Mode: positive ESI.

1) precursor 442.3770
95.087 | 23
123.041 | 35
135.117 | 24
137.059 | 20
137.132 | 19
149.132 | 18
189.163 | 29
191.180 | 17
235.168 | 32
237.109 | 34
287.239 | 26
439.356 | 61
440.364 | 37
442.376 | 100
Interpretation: Ion formula C30H49O2+; adduct and structure open. What was isolated is the M+1 isotope of that ion. Observed at 534 s.

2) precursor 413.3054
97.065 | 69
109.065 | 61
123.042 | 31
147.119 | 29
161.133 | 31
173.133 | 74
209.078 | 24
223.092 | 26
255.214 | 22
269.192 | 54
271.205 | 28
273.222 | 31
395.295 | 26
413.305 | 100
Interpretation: Likely formula C27H40O3 ([M+H]+, ion C27H41O3+). Observed at 493 s.
Structure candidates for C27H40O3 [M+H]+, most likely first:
- spirost-4-en-3-one, CC1CCC2(OC1)OC1CC3C4CCC5=CC(=O)CCC5(C)C4CCC3(C)C1C2C: 36%
- CC(CCCC(C)C1C=CC2C3CCC4=CC(=O)CCC4(C)C3CCC12C)C(=O)O: 4%
- not listed: 60%
Fragment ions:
- 97.065 C6H9O+
- 109.065 C7H9O+
- 161.133 C12H17+
- 173.133 C13H17+
- 269.192 C19H25O+
- 271.205 C19H27O+
- 273.222 C19H29O+
- 395.295 C27H39O2+
- 413.305 precursor

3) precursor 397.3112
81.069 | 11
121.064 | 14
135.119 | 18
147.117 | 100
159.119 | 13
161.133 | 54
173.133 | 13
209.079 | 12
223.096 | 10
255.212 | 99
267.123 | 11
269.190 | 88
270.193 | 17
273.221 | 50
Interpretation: Ion formula probably C27H41O2+. Observed at 452 s.
Fragment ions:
- 81.069 C6H9+
- 147.117 C11H15+
- 161.133 C12H17+
- 173.133 C13H17+
- 255.212 C19H27+
- 269.190 C19H25O+
- 273.221 C19H29O+

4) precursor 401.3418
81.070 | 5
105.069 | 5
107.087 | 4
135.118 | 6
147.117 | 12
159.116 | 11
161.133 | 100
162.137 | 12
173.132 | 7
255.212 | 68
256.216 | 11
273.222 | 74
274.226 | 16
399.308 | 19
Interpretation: Likely formula C27H44O2 ([M+H]+, ion C27H45O2+). Class: Steroids and steroid derivatives. Observed at 449 s.
Structure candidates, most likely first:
- C=C(C)CCC1OC2CC3C4CCC5CC(O)CCC5(C)C4CCC3(C)C2C1C as [M+H]+: 28%
- CC(CO)CCC1OC2CC3C4CCC5CC(O)CCC5(C)C4CCC3(C)C2C1C as [M+H-H2O]+: 6%
- CC(CO)CCC1OC2CC3C4CC=C5CCCCC5(C)C4CCC3(C)C2C1C as [M+H]+: 5%
- Sapogenins, CC1CCC2(OC1)OC1CC3C4CCC5CCCCC5(C)C4CCC3(C)C1C2C as [M+H]+: 4%
- not listed: 57%
Fragment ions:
- 81.070 C6H9+
- 105.069 C8H9+
- 135.118 C10H15+
- 147.117 C11H15+
- 159.116 C12H15+
- 161.133 C12H17+
- 173.132 C13H17+
- 255.212 C19H27+
- 273.222 C19H29O+

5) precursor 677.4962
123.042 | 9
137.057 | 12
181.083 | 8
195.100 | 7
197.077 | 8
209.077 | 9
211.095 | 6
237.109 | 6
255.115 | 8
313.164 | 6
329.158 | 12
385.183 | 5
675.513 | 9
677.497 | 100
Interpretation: Formula candidates: C38H70NaO8+, score 0.22. Observed at 565 s.

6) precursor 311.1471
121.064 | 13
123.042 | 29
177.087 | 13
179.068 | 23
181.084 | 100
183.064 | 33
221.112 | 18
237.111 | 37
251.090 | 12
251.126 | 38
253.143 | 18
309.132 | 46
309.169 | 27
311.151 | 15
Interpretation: Ion formula probably C14H24NaO6+. This spectrum alone may not be enough to confirm it. Observed at 723 s.
Fragment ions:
- 251.090 C11H16NaO5+
- 251.126 C12H20NaO4+

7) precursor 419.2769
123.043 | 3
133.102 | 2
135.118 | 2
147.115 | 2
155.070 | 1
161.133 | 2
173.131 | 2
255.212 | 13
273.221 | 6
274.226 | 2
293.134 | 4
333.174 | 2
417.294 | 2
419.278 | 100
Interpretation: Neutral losses: C6H10O4 to 273.221. Small ions: 161.133 C12H17+, 133.102 C10H13+. Observed at 424 s.

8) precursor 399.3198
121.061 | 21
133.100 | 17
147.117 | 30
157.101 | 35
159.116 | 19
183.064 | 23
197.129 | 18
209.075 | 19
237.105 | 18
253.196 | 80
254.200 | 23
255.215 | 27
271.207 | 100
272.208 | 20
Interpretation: Small ions: 147.117 C11H15+. Formula candidates: C22H43N2O4+, score 0.08. Observed at 437 s.

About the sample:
Source: Ceratotherium simum simum
Mass spectrometer: maXis
Preparation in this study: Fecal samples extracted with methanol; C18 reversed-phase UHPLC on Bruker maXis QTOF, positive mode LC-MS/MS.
Material: feces
Extract: methanol
Method: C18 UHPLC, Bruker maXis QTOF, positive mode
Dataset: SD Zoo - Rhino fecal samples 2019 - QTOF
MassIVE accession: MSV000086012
